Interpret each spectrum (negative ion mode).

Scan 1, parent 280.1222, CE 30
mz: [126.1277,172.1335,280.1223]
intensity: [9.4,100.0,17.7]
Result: Best ion formula, uncertain: C11H22NO5S-. Retention time: 0.5 min.
Annotated peaks: 280.1223 C11H22NO5S- (precursor); 172.1335 C9H18NO2- (loss of C2H4O3S); 126.1277 C8H16N- (loss of C3H6O5S)

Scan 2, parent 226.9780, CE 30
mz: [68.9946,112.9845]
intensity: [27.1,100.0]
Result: Best ion formula, uncertain: C4HF6O4-. Retention time: 0.5 min.
Annotated peaks: 112.9845 C2F3O2- (loss of C2HF3O2); 68.9946 CF3- (loss of C3HF3O4)

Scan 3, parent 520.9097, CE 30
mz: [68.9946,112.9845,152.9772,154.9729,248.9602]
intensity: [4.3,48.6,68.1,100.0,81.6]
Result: Likely inorganic or metal-containing ion. Retention time: 0.6 min.

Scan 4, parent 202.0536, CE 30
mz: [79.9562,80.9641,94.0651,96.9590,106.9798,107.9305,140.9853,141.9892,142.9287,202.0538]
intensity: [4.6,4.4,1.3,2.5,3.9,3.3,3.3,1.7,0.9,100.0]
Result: Tentative formulas, best first: C8H12NO3S- (45% of fragment height). Retention time: 0.6 min.

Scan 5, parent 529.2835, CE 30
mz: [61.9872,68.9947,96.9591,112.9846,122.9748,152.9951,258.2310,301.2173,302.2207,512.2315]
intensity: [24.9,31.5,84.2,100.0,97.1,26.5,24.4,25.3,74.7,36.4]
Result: No confident match or formula. Retention time: 0.6 min.

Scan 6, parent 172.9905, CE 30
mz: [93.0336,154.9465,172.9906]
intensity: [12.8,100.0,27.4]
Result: Ion formula C6H5O4S-; adduct and structure open. Some main peaks are unassigned, so the spectrum may be mixed. The spectrum may be mixed. Retention time: 0.6 min.

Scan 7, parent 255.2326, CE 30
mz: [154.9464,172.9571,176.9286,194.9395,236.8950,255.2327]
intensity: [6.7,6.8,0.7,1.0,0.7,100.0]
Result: C16H31O2-; most likely C16H32O2 as [M-H]-. No structure assigned. Retention time: 0.8 min.

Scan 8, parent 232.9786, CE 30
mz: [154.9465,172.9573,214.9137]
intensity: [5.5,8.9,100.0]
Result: Likely inorganic or metal-containing ion. The spectrum may be mixed. Retention time: 0.8 min.

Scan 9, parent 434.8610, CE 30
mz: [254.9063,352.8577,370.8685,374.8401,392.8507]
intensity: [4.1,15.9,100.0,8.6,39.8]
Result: Likely inorganic or metal-containing ion. Retention time: 0.8 min.

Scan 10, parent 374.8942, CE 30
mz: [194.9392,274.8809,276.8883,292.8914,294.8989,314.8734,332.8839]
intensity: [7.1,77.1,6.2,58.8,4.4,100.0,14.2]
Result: Likely inorganic or metal-containing ion. Retention time: 0.8 min.

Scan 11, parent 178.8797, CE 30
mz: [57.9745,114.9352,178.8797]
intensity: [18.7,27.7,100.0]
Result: Likely inorganic or metal-containing ion. This scan alone may not settle the call. Retention time: 0.9 min.

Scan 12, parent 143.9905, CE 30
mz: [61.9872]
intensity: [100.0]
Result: Likely inorganic or metal-containing ion. Retention time: 0.9 min.

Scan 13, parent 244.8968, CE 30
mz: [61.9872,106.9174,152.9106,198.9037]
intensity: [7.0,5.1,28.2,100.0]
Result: Likely inorganic or metal-containing ion. Retention time: 1.0 min.

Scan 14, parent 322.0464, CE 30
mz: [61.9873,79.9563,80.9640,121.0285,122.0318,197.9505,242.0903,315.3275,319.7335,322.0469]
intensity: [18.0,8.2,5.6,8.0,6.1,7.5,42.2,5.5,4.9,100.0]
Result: Best ion formula, uncertain: C15H13O6S-. The selected precursor is its M+1 isotope peak. Retention time: 1.1 min.

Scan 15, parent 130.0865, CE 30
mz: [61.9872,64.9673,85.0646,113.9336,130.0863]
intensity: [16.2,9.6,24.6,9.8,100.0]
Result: Best ion formula, uncertain: C6H12NO2-. This scan alone may not settle the call. The spectrum may be mixed. Retention time: 1.1 min.

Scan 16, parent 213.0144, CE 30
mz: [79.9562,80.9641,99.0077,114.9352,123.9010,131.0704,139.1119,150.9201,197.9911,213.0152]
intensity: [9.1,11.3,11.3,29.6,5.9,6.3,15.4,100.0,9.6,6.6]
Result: Likely inorganic or metal-containing ion. This scan alone may not settle the call. The spectrum may be mixed. Retention time: 1.5 min.

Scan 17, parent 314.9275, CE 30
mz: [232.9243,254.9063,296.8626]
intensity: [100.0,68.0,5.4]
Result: Likely inorganic or metal-containing ion. Retention time: 1.8 min.

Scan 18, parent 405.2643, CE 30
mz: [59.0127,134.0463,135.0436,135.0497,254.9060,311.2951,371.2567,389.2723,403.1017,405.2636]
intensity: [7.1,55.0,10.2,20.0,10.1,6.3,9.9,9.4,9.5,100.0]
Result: Best ion formula, uncertain: C24H37O5-. This scan alone may not settle the call. Retention time: 2.1 min.

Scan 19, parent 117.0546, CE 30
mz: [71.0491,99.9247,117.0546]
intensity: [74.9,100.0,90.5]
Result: Ion formula C5H9O3-; adduct and structure open. The spectrum may be mixed. Retention time: 2.2 min.

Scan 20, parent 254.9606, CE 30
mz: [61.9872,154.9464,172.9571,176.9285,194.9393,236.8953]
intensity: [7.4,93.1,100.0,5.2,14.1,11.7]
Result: Likely inorganic or metal-containing ion. The spectrum may be mixed. Retention time: 2.4 min.

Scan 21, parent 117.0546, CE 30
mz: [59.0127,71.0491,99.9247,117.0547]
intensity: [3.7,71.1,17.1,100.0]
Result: Precursor loses CH2O2 to 71.0491. Retention time: 2.7 min.

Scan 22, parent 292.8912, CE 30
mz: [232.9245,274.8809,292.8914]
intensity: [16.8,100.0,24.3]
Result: Best ion formula, uncertain: C5H3Cl2O8S-. Retention time: 2.9 min.
Annotated peaks: 292.8914 C5H3Cl2O8S- (precursor); 274.8809 C5HCl2O7S- (loss of H2O); 232.9245 C4H3Cl2O7- (loss of COS)

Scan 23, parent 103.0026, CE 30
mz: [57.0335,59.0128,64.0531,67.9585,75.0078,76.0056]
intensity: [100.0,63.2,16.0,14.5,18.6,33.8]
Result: Precursor loses CO to 75.0078, CO2 to 59.0128. Retention time: 3.0 min.

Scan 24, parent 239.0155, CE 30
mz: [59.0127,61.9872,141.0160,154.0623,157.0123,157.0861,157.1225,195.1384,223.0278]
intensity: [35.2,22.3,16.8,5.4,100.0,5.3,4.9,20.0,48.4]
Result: Not annotated. The spectrum may be mixed. Retention time: 3.2 min.

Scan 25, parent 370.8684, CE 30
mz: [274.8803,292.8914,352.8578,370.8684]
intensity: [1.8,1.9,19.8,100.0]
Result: Likely inorganic or metal-containing ion. This scan alone may not settle the call. Retention time: 3.5 min.

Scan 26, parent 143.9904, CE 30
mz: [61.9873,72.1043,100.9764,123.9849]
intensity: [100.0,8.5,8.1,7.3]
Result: Likely inorganic or metal-containing ion. Retention time: 3.6 min.

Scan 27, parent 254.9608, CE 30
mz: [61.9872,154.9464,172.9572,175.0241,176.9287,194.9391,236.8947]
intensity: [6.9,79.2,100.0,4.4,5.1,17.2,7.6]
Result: Likely inorganic or metal-containing ion. The spectrum may be mixed. Retention time: 3.6 min.

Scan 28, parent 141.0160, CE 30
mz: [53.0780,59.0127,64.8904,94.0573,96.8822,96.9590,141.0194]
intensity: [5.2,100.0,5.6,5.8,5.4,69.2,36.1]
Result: Best ion formula, uncertain: C4H6NaO4-. This ion alone may not settle the call. Retention time: 3.8 min.
Annotated peaks: 59.0127 C2H3O2- (loss of C2H3NaO2)

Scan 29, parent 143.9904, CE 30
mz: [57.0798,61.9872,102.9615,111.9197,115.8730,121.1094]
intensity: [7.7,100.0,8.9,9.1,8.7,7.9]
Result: Likely inorganic or metal-containing ion. Retention time: 4.1 min.

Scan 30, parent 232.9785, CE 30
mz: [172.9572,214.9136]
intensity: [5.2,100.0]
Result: Likely inorganic or metal-containing ion. The spectrum may be mixed. Retention time: 4.4 min.

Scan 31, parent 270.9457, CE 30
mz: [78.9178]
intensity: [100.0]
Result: Best ion formula, uncertain: C6H8BrO7-. Retention time: 4.9 min.
Possible structures for C6H9BrO7 [M-H]- (probability): 6-bromo-2,3,4,5-tetrahydroxy-6-oxohexanoic acid, O=C(O)C(O)C(O)C(O)C(O)C(=O)Br, p=0.41; something else, p=0.59
Annotated peaks: 78.9178 Br- (loss of C6H8O7)

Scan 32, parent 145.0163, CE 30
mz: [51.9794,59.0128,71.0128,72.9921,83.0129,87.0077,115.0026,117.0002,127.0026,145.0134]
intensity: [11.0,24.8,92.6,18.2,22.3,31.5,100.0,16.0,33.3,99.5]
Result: Not annotated. The spectrum may be mixed. Retention time: 5.1 min.

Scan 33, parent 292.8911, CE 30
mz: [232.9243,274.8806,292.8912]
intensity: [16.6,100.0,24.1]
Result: Likely inorganic or metal-containing ion. This scan alone may not settle the call. Retention time: 5.2 min.

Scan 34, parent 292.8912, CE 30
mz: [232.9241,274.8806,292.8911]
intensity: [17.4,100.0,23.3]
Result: Likely inorganic or metal-containing ion. This scan alone may not settle the call. Retention time: 5.3 min.

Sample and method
Organism or sample type: Mus musculus
Acquired on: Thermo Q Exactive HF-X Orbitrap
Study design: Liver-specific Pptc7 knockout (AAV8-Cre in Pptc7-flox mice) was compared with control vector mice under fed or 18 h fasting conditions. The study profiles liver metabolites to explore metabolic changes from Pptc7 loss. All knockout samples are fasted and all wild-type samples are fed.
Material: Liver
Method: HILIC negative mode
Genotype: wild type
Treatment: fed (control)
Extract: acetonitrile/methanol/water 4/4/2
Data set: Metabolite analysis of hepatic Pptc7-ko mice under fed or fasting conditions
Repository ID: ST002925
